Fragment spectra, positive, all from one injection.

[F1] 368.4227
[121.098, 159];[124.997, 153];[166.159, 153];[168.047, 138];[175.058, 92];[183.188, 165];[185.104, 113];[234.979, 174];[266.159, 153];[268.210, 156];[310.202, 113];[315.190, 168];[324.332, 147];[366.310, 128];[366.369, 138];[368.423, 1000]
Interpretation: Tentative composition C25H54N+. A better scan would help confirm this. Much of the strong signal is not assigned to this ion. Observed at 9.9 min.

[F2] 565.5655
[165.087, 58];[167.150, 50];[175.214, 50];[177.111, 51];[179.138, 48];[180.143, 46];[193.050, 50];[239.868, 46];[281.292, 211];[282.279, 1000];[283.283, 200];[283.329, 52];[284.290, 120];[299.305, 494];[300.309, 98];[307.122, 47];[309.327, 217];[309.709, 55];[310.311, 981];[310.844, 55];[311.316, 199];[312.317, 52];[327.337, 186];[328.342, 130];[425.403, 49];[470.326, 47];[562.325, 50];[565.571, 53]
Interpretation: Likely N-[2-(hexadecanoylamino)ethyl]octadecanamide, CCCCCCCCCCCCCCCCCC(=O)NCCNC(=O)CCCCCCCCCCCCCCC or a close isomer (C36H72N2O2, [M+H]+). Observed at 10.2 min.
Peak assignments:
  565.571 = C36H73N2O2+ precursor
  327.337 = C20H43N2O+
  310.311 = C20H40NO+
  309.327 = C20H41N2+
  299.305 = C18H39N2O+
  282.279 = C18H36NO+
Candidates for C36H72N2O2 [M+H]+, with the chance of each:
  N-[2-(hexadecanoylamino)ethyl]octadecanamide, CCCCCCCCCCCCCCCCCC(=O)NCCNC(=O)CCCCCCCCCCCCCCC (0.70)
  none of these (0.30)

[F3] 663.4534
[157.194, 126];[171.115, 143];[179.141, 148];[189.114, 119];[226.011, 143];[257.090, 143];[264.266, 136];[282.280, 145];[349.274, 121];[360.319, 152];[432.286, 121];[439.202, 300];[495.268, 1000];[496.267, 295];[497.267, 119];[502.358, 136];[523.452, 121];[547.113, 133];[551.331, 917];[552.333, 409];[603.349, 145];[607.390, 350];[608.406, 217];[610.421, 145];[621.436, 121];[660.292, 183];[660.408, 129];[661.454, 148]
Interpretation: Likely Tris(2,4-di-tert-butylphenyl)phosphate, CC(C)(C)c1ccc(OP(=O)(Oc2ccc(C(C)(C)C)cc2C(C)(C)C)Oc2ccc(C(C)(C)C)cc2C(C)(C)C)c(C(C)(C)C)c1 or a close isomer (C42H63O4P, [M+H]+). Observed at 8.7 min.

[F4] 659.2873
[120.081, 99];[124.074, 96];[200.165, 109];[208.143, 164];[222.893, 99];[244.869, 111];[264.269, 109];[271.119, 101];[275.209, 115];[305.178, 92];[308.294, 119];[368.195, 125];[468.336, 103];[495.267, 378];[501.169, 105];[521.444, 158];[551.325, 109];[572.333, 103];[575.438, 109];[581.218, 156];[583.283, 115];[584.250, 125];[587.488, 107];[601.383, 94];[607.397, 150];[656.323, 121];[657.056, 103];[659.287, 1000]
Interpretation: By mass alone: 120.081 C8H10N+. No confident formula. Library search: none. Observed at 8.7 min.

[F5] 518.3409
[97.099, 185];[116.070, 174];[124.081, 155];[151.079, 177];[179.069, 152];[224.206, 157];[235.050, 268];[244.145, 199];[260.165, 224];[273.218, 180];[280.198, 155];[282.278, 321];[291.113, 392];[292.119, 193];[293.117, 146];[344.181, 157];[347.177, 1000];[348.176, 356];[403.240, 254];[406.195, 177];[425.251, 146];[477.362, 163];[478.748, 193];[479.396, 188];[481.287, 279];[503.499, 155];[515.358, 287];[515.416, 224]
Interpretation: Tentative composition C30H49NO4P+. A better scan would help confirm this. Observed at 9.9 min.

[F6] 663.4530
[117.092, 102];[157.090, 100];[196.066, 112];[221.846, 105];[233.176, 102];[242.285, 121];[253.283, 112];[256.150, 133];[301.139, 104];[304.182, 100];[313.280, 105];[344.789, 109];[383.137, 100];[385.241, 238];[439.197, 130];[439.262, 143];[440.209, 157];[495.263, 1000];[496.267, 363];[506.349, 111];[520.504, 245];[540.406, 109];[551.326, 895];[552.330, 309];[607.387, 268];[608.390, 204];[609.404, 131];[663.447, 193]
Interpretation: [M+H]+ of C42H63O4P; a weak lead is Tris(2,4-di-tert-butylphenyl)phosphate, CC(C)(C)c1ccc(OP(=O)(Oc2ccc(C(C)(C)C)cc2C(C)(C)C)Oc2ccc(C(C)(C)C)cc2C(C)(C)C)c(C(C)(C)C)c1 or something close to it. Likely class: Organic phosphoric acids and derivatives. Observed at 9.2 min.
Peak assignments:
  663.447 = C42H64O4P+ precursor
  609.404 = C38H58O4P+ (loss of C4H6)
  607.387 = C38H56O4P+ (loss of C4H8)
  551.326 = C34H48O4P+ (loss of C8H16)
  495.263 = C30H40O4P+ (loss of C12H24)
Candidates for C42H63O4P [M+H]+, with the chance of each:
  Tris(2,4-di-tert-butylphenyl)phosphate, CC(C)(C)c1ccc(OP(=O)(Oc2ccc(C(C)(C)C)cc2C(C)(C)C)Oc2ccc(C(C)(C)C)cc2C(C)(C)C)c(C(C)(C)C)c1 (0.43)
  tris(2,6-ditert-butylphenyl) phosphate, CC(C)(C)c1cccc(C(C)(C)C)c1OP(=O)(Oc1c(C(C)(C)C)cccc1C(C)(C)C)Oc1c(C(C)(C)C)cccc1C(C)(C)C (0.07)
  tris(2,5-ditert-butylphenyl) phosphate, CC(C)(C)c1ccc(C(C)(C)C)c(OP(=O)(Oc2cc(C(C)(C)C)ccc2C(C)(C)C)Oc2cc(C(C)(C)C)ccc2C(C)(C)C)c1 (0.04)
  none of these (0.46)

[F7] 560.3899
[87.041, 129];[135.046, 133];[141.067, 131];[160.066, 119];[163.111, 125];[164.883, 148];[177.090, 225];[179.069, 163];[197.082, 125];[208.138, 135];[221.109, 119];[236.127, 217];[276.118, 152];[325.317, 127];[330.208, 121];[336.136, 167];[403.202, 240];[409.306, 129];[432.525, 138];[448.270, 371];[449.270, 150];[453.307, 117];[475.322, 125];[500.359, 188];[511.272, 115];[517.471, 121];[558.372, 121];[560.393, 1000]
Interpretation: Tentative composition C31H55NNaO6+. A better scan would help confirm this. Observed at 9.6 min.

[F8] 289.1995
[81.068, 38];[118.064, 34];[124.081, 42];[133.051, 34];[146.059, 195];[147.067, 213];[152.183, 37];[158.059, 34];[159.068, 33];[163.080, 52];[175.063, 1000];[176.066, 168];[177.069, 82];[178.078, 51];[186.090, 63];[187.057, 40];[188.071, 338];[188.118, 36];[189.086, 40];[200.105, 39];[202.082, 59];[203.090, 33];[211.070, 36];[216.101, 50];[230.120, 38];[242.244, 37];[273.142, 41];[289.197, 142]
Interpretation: Tentative composition C18H26NO2+. What was isolated is the M+1 isotope of that ion. Observed at 9.1 min.

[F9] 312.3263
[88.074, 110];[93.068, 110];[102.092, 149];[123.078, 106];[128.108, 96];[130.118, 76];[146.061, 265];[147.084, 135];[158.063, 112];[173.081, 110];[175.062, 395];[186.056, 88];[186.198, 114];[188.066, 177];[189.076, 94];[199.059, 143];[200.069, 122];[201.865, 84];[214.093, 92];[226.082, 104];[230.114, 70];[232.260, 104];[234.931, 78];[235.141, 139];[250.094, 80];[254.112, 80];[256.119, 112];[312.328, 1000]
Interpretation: Tentative composition C20H42NO+. Much of the strong signal is not assigned to this ion. Observed at 9.9 min.

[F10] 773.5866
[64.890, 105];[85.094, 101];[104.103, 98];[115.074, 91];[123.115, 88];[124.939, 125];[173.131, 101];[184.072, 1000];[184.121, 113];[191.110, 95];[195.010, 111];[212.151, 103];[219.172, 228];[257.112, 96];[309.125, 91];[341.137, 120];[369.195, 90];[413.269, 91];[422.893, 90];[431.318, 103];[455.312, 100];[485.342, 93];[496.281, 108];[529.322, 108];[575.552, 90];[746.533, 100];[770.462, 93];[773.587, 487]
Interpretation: Tentative composition C42H82N2O8P+. A better scan would help confirm this. Observed at 9.0 min.
Peak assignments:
  773.587 = C42H82N2O8P+ precursor
  485.342 = C27H50O5P+
  257.112 = C11H17N2O5+
  219.172 = C10H23N2O3+
  115.074 = C6H11O2+

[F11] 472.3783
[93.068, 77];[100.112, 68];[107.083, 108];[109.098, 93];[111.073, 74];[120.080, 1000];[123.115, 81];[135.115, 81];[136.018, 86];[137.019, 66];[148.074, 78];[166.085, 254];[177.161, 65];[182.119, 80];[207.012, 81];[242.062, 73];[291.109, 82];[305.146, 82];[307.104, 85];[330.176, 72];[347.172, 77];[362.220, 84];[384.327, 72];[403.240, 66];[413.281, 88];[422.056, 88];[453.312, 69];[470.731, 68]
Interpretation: Tentative composition C30H50NO3+. Observed at 9.9 min.
Peak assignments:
  384.327 = C26H42NO+ (loss of C4H8O2)
  166.085 = C9H12NO2+
  120.080 = C8H10N+
  100.112 = C6H14N+

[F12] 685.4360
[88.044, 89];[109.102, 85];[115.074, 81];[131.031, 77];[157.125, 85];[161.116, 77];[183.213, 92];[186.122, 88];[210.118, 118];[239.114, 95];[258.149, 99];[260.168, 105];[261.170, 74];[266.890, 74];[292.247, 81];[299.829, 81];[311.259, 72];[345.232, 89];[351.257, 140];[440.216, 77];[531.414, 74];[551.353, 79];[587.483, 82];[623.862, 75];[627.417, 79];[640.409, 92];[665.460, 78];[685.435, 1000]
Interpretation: Composition C42H63NaO4P+; not identified further. This ion alone may not settle the call. Observed at 9.5 min.

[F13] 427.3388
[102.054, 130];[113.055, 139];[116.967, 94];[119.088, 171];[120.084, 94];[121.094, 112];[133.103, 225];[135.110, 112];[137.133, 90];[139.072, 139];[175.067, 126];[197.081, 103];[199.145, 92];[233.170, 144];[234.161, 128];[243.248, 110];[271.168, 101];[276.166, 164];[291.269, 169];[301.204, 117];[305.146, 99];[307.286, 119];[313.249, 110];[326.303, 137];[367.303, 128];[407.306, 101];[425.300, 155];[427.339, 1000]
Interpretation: By mass alone: 137.133 C10H17+, 102.054 C4H8NO2+. No confident formula. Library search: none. Observed at 9.0 min.

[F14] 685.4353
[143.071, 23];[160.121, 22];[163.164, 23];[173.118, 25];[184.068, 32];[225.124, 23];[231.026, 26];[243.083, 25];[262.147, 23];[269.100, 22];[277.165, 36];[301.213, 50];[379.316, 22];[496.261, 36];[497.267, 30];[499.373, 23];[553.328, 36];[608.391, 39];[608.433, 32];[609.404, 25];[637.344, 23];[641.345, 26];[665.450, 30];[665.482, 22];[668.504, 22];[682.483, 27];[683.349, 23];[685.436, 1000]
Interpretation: Composition C42H63NaO4P+; not identified further. This ion alone may not settle the call. Observed at 8.9 min.

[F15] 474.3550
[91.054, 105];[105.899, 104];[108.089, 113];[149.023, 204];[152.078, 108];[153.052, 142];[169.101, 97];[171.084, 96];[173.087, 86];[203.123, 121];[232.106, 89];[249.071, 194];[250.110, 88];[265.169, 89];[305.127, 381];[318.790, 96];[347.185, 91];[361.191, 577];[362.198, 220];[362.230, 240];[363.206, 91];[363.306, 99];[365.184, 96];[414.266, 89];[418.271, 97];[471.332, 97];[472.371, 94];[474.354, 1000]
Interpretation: Tentative composition C29H48NO4+. A better scan would help confirm this. Observed at 9.8 min.

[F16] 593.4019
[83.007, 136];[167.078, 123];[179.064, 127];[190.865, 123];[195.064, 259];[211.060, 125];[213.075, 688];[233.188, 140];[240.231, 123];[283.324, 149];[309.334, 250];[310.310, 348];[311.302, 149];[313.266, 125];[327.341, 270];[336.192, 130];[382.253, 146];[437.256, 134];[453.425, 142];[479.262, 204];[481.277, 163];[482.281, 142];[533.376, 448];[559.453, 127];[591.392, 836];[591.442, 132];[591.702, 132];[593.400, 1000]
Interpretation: Composition C32H58NaO8+; not identified further. A better scan would help confirm this. Observed at 10.1 min.

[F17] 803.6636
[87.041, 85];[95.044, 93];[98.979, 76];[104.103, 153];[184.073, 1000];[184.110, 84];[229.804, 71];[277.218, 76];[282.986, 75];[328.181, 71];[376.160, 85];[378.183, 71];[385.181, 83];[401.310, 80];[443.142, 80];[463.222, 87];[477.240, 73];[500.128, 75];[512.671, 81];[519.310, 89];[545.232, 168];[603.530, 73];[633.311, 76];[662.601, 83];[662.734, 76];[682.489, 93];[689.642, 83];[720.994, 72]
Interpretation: A weak lead: SM 40:1;O3, C45H91N2O7P, [M+H]+. Observed at 9.1 min.
Peak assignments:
  277.218 = C18H29O2+
  184.110 = C6H19NO3P+
  184.073 = C5H15NO4P+

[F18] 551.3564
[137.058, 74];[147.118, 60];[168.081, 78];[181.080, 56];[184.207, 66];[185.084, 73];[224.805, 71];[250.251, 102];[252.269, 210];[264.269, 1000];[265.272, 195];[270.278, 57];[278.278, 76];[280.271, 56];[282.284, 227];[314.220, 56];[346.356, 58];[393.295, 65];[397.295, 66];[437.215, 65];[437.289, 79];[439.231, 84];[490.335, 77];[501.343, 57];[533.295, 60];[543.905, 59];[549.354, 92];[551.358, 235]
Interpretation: Tentative composition C29H52NaO8+. A better scan would help confirm this. Much of the strong signal is not assigned to this ion. Observed at 9.5 min.

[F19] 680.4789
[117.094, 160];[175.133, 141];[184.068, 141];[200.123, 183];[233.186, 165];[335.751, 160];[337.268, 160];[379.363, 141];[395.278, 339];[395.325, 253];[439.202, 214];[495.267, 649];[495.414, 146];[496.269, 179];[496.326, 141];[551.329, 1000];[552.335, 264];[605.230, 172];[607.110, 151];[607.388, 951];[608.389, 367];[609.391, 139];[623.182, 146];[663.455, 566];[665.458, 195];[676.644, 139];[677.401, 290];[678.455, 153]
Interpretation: Tentative composition C42H67NO4P+. Observed at 9.1 min.

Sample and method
Source given for the study: Homo sapiens
Instrument: maXis
Preparation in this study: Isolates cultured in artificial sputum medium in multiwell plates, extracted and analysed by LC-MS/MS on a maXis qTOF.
Medium: artificial sputum medium
Material: culture
Project: CF Strains ASM Media
